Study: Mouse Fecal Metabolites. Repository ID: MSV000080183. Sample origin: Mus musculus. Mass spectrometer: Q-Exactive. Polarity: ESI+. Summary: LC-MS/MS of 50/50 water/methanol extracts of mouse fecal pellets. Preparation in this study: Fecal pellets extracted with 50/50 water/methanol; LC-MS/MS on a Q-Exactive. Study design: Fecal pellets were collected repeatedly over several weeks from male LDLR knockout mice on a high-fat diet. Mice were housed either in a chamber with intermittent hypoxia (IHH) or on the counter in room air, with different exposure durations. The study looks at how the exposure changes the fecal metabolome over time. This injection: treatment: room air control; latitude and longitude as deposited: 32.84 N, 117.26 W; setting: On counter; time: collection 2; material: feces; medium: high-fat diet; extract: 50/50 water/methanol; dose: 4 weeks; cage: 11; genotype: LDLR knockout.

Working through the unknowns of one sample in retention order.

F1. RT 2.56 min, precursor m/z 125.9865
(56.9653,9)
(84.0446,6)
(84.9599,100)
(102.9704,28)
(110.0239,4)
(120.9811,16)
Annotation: Probably not a sample metabolite as such: calcium adduct ion, CaC3H4NO2+.

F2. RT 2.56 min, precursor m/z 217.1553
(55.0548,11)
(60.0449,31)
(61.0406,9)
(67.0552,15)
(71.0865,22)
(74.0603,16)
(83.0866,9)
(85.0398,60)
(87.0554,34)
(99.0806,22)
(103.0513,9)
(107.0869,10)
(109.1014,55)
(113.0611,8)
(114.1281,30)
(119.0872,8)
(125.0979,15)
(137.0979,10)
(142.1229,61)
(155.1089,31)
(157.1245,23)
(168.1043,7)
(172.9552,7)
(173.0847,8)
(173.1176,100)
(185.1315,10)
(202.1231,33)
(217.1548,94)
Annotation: Tentative composition C10H21N2O3+.

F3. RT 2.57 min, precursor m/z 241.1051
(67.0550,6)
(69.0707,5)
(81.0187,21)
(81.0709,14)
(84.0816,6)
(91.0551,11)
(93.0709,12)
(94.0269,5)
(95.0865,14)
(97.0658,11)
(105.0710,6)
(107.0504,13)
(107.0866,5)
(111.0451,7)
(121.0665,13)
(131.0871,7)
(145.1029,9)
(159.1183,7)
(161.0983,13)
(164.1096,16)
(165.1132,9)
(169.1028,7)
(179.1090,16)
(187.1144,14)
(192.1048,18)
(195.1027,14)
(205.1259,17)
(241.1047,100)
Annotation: Small ions: 95.0865 C7H11+, 91.0551 C7H7+, 84.0816 C5H10N+, 81.0709 C6H9+, 67.0550 C5H7+. Often a marker: 91.0551 (benzyl or tropylium), 84.0816 (lysine or pipecolate immonium); isomers are possible.

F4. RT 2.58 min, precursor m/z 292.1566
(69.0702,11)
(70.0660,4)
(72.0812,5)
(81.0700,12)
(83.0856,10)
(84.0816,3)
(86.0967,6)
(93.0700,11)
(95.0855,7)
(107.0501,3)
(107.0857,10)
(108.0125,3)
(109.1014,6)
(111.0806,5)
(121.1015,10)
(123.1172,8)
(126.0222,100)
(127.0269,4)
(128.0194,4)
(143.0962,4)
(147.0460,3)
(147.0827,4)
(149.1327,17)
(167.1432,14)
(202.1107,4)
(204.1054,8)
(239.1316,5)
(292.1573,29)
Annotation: Tentatively the lipid FA 11:1 amide of taurine (C13H25NO4S, [M+H]+).

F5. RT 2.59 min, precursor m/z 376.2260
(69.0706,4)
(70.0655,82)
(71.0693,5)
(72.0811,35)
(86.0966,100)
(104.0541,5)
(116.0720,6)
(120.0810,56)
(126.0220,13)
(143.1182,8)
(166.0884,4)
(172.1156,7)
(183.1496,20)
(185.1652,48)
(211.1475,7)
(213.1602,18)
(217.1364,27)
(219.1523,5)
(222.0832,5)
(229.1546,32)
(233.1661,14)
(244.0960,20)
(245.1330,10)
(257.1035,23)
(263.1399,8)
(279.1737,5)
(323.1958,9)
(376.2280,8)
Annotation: C20H30N3O4+; most likely C20H29N3O4 as [M+H]+. No structure assigned.

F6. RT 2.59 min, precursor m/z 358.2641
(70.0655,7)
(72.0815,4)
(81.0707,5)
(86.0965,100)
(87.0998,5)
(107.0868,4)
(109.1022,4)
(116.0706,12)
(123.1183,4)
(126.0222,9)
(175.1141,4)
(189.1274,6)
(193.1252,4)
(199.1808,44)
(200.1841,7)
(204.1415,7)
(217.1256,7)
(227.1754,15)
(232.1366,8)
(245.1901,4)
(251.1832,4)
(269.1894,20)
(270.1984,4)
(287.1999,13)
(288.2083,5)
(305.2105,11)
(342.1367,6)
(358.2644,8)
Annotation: Small ions: 116.0706 C5H10NO2+, 86.0965 C5H12N+, 81.0707 C6H9+, 70.0655 C4H8N+. Often a marker: 86.0965 (leucine or isoleucine immonium); isomers are possible.

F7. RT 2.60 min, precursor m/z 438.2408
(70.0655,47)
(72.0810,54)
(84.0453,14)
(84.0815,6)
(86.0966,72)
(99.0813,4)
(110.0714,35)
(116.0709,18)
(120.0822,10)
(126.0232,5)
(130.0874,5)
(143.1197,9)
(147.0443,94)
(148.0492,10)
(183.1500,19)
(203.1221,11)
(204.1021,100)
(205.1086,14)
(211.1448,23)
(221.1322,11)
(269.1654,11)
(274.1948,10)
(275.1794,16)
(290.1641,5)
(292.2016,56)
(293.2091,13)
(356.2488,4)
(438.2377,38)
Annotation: [M+H]+ of C25H31N3O4; best candidate, uncertain: Dicoumaroyl Spermidine, O=C(C=Cc1ccc(O)cc1)NCCCCNCCCNC(=O)C=Cc1ccc(O)cc1.
Ranked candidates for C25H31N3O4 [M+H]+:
  Dicoumaroyl Spermidine, O=C(C=Cc1ccc(O)cc1)NCCCCNCCCNC(=O)C=Cc1ccc(O)cc1: 64%
  O=C1CC(c2ccc(O)cc2)NCCCN(C(=O)C=Cc2ccc(O)cc2)CCCCN1: 5%
  NCCCNCCCCN(C(=O)C=Cc1ccc(O)cc1)C(=O)C=Cc1ccc(O)cc1: 3%
  none of these: 28%

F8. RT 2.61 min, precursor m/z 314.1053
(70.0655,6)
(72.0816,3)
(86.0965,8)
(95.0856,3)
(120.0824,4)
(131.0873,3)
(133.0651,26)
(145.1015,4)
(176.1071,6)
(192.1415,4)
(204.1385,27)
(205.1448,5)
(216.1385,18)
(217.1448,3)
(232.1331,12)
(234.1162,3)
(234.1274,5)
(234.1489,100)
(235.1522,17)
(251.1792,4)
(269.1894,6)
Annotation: Ranked ion formulas (unconfirmed): C14H20NO5S+ (70% of fragment height). Precursor loses SO3 to 234.1489. Small ions: 86.0965 C5H12N+, 70.0655 C4H8N+.

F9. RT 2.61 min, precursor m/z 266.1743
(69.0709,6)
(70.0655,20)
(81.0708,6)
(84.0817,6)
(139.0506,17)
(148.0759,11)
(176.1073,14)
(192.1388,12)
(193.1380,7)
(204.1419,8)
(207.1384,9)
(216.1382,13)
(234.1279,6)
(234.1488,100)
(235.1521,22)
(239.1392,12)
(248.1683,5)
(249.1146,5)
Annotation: Fragment formulas: 234.1488 C14H20NO2+, 70.0655 C4H8N+. C15H24NO3+; most likely C15H23NO3 as [M+H]+. No structure assigned.

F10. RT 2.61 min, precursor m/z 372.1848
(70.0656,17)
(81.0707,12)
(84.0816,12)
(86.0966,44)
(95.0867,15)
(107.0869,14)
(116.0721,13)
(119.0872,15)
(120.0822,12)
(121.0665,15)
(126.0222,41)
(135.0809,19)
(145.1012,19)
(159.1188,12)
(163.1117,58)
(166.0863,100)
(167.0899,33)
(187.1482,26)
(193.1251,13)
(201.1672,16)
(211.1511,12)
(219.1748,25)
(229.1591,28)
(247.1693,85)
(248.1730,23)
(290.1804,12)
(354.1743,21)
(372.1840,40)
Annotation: C18H30NO5S+; most likely C18H29NO5S as [M+H]+. No structure assigned.

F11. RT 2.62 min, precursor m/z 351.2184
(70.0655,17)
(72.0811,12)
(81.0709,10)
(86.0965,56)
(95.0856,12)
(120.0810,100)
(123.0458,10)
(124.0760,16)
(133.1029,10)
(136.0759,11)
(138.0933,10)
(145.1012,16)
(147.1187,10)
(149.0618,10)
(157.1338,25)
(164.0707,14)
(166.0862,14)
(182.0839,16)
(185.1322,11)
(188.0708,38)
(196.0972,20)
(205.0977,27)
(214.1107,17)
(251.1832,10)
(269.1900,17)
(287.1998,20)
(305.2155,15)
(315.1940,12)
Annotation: Small ions: 157.1338 C8H17N2O+, 124.0760 C7H10NO+, 120.0810 C8H10N+, 86.0965 C5H12N+, 70.0655 C4H8N+. Often a marker: 120.0810 (phenylalanine immonium), 86.0965 (leucine or isoleucine immonium), 70.0655 (proline immonium); isomers are possible.

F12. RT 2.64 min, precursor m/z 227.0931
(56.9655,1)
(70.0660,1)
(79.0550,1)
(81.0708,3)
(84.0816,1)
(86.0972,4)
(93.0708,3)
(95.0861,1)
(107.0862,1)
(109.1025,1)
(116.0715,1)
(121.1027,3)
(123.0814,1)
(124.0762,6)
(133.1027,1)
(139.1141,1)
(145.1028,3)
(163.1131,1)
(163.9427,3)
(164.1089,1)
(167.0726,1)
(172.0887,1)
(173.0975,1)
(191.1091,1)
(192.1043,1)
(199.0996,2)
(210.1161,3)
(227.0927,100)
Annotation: Tentative composition C12H11N4O+. This spectrum alone may not be enough to confirm it.

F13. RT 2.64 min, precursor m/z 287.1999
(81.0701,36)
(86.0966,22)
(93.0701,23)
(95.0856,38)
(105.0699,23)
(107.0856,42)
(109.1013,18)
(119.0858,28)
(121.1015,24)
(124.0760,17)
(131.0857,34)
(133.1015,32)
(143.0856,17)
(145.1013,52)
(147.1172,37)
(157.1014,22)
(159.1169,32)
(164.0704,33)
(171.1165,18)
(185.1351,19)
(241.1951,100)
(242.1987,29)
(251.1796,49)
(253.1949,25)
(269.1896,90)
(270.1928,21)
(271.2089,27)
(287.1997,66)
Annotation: Precursor loses H2O to 269.1896, 2 H2O to 251.1796, CH2O2 to 241.1951. Small ions: 147.1172 C11H15+, 145.1013 C11H13+, 107.0856 C8H11+, 95.0856 C7H11+, 81.0701 C6H9+.

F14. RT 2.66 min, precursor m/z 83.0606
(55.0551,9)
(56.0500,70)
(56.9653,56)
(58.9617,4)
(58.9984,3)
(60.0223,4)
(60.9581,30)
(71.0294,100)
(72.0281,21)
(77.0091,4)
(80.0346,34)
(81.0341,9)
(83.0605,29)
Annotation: Ion formula C4H7N2+; adduct and structure open. A better scan would help confirm this. Much of the strong signal is not assigned to this ion.

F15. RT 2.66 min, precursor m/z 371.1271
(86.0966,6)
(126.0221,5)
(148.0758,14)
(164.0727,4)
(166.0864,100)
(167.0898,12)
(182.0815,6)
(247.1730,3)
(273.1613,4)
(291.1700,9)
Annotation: Ranked ion formulas (unconfirmed): C16H23N2O6S+ (76% of fragment height). Small ions: 86.0966 C5H12N+.
